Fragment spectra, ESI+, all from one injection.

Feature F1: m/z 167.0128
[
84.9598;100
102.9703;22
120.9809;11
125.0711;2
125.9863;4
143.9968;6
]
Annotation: Reads as inorganic or metal-containing ion. Estimated probability 0.80. RT = 13.4 min

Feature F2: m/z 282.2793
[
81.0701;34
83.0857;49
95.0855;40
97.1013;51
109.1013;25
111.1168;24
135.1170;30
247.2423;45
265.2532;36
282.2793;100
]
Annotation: Losses from the precursor: NH3 to 265.2532, H2O + NH3 to 247.2423. Assigned ions: 265.2532 C18H33O+, 247.2423 C18H31+, 97.1013 C7H13+, 95.0855 C7H11+, 83.0857 C6H11+, 81.0701 C6H9+. A weak lead: FA 18:1 amide, C18H35NO, [M+H]+. Estimated probability 0.64. RT = 13.5 min

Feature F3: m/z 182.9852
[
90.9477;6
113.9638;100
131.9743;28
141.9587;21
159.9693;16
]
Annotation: Reads as inorganic or metal-containing ion. Estimated probability 0.80. RT = 13.5 min

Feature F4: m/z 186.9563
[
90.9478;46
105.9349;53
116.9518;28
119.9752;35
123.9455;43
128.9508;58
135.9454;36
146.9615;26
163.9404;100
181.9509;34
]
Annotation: Reads as inorganic or metal-containing ion. Estimated probability 0.80. RT = 13.5 min

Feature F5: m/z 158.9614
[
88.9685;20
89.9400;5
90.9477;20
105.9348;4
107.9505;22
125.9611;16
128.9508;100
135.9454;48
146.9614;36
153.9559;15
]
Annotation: Reads as inorganic or metal-containing ion. Estimated probability 0.80. RT = 13.5 min

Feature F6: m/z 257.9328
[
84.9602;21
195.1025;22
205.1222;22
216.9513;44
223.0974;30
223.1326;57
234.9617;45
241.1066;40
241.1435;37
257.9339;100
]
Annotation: No annotation. RT = 13.5 min

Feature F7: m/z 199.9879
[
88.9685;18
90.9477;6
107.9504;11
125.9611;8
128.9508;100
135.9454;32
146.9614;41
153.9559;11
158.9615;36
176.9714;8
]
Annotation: Reads as inorganic or metal-containing ion. Estimated probability 0.80. RT = 13.6 min

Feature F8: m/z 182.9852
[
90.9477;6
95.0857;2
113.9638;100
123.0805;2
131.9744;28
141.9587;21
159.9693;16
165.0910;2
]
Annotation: Reads as inorganic or metal-containing ion. Estimated probability 0.80. RT = 13.6 min

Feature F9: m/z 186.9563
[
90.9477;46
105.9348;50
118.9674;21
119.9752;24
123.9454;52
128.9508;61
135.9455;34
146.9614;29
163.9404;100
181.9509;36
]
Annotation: Reads as inorganic or metal-containing ion. Estimated probability 0.80. RT = 13.6 min

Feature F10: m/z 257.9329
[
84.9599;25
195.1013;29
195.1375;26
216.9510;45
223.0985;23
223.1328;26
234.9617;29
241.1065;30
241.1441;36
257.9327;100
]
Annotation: No annotation. RT = 13.6 min

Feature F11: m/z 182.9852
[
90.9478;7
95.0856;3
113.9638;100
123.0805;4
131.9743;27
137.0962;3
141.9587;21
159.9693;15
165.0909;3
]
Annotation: Likely iron adduct ion: FeC5H7N2O2+. This scan alone may not settle the call. Estimated probability 0.92. RT = 13.7 min

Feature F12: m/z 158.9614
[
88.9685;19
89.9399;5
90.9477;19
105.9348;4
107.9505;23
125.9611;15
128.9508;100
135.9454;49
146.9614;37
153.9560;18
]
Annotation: Reads as inorganic or metal-containing ion. Estimated probability 0.80. RT = 13.7 min

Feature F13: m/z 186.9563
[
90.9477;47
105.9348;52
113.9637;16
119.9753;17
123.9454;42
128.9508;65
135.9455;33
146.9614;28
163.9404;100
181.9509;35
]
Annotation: Reads as inorganic or metal-containing ion. Estimated probability 0.80. RT = 13.7 min

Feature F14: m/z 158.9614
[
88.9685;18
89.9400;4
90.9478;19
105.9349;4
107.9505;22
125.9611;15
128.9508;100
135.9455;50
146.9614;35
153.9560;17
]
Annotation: Reads as inorganic or metal-containing ion. Estimated probability 0.80. RT = 13.8 min

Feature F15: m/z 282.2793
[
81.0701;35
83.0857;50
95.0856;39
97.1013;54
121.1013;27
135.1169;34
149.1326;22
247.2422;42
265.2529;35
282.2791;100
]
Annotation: Losses from the precursor: NH3 to 265.2529, H2O + NH3 to 247.2422. A weak lead: FA 18:1 amide, C18H35NO, [M+H]+. Estimated probability 0.64. RT = 13.8 min

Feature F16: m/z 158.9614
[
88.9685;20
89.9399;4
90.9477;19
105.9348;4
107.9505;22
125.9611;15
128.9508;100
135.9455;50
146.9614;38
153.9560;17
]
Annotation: Reads as inorganic or metal-containing ion. Estimated probability 0.80. RT = 13.9 min

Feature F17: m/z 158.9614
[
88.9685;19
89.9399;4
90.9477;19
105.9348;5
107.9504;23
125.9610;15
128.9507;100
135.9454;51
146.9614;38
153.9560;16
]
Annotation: Reads as inorganic or metal-containing ion. Estimated probability 0.80. RT = 14.0 min

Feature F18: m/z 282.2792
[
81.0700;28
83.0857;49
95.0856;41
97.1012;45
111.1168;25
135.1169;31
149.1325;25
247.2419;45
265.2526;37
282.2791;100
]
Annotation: Losses from the precursor: NH3 to 265.2526, H2O + NH3 to 247.2419. Main product ions: 247.2419 C18H31+, 97.1012 C7H13+, 95.0856 C7H11+, 83.0857 C6H11+. A weak lead: FA 18:1 amide, C18H35NO, [M+H]+. Estimated probability 0.64. RT = 14.1 min

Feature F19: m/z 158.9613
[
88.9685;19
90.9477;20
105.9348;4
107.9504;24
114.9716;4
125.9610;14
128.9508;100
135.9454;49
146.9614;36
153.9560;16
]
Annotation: Reads as inorganic or metal-containing ion. Estimated probability 0.80. RT = 14.1 min

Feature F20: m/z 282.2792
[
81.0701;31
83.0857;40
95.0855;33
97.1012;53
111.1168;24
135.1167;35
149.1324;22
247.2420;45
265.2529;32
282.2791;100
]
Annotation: Losses from the precursor: NH3 to 265.2529, H2O + NH3 to 247.2420. Assigned ions: 265.2529 C18H33O+, 247.2420 C18H31+, 135.1167 C10H15+, 97.1012 C7H13+, 95.0855 C7H11+, 83.0857 C6H11+. A weak lead: FA 18:1 amide, C18H35NO, [M+H]+. Estimated probability 0.64. RT = 14.2 min

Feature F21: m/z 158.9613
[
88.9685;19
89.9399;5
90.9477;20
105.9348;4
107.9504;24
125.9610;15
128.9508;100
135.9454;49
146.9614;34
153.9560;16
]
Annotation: Reads as inorganic or metal-containing ion. Estimated probability 0.80. RT = 14.2 min

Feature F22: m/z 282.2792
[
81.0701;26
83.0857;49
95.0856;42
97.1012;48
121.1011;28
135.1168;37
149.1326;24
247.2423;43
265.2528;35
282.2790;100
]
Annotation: Losses from the precursor: NH3 to 265.2528, H2O + NH3 to 247.2423. Fragment formulas: 247.2423 C18H31+, 97.1012 C7H13+, 95.0856 C7H11+, 83.0857 C6H11+. A weak lead: FA 18:1 amide, C18H35NO, [M+H]+. Estimated probability 0.64. RT = 14.2 min

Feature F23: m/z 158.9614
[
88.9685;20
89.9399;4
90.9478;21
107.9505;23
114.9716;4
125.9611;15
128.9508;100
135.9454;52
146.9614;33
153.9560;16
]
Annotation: Reads as inorganic or metal-containing ion. Estimated probability 0.80. RT = 14.3 min

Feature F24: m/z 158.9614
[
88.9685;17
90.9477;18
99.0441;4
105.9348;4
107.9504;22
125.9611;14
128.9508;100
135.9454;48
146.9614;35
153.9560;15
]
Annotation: Reads as inorganic or metal-containing ion. Estimated probability 0.80. RT = 14.4 min

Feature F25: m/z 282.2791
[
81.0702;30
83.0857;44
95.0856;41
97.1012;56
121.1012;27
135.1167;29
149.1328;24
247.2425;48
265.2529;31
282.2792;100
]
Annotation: Losses from the precursor: NH3 to 265.2529, H2O + NH3 to 247.2425. A weak lead: FA 18:1 amide, C18H35NO, [M+H]+. Estimated probability 0.64. RT = 14.4 min

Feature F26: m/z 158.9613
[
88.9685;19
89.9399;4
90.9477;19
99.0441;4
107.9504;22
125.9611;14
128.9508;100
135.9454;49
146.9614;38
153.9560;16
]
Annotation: Reads as inorganic or metal-containing ion. Estimated probability 0.80. RT = 14.5 min

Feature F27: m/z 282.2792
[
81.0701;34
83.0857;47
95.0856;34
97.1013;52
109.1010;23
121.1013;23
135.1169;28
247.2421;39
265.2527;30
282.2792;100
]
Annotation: Losses from the precursor: NH3 to 265.2527, H2O + NH3 to 247.2421. A weak lead: FA 18:1 amide, C18H35NO, [M+H]+. Estimated probability 0.64. RT = 14.5 min

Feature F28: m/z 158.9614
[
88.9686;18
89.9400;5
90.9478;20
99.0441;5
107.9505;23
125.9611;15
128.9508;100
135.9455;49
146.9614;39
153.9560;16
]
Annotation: Reads as inorganic or metal-containing ion. Estimated probability 0.80. RT = 14.6 min

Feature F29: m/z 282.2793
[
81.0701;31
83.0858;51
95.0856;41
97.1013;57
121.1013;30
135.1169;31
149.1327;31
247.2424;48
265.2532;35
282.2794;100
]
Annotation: Losses from the precursor: NH3 to 265.2532, H2O + NH3 to 247.2424. Fragments: 247.2424 C18H31+, 97.1013 C7H13+, 83.0858 C6H11+. A weak lead: FA 18:1 amide, C18H35NO, [M+H]+. Estimated probability 0.64. RT = 14.6 min

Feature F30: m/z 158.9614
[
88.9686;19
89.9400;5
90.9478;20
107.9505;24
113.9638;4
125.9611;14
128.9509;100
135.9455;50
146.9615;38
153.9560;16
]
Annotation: Reads as inorganic or metal-containing ion. Estimated probability 0.80. RT = 14.7 min

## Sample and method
Source given for the study: environmental samples
Mass spectrometer: Q Exactive
Study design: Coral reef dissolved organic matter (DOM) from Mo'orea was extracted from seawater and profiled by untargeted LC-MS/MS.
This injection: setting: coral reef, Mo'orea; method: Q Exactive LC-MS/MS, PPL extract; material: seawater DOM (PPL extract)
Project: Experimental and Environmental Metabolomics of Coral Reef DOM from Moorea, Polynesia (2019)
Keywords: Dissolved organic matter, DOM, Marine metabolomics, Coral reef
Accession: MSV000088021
